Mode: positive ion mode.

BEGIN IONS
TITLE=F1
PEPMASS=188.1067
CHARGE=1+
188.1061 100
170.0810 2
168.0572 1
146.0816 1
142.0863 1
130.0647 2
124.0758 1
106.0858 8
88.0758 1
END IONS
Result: Ion formula probably C12H14NO+. This scan alone may not settle the call. Eluted at 1.3 min.

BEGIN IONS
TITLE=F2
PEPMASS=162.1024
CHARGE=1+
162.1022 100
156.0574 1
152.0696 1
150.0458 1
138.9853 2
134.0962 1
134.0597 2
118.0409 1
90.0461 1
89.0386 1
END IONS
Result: Small ions: 134.0962 C9H12N+, 89.0386 C7H5+. No formula scored well. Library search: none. Eluted at 1.2 min.

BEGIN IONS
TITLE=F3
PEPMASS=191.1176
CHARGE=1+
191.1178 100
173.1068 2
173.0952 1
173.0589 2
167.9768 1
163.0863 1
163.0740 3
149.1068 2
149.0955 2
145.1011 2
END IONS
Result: Ion formula probably C11H15N2O+. Eluted at 1.0 min.

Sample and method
Source given for the study: environmental samples
MS platform: LTQ Orbitrap Elite
Sample metadata: material: sea spray aerosol on filter
Dataset: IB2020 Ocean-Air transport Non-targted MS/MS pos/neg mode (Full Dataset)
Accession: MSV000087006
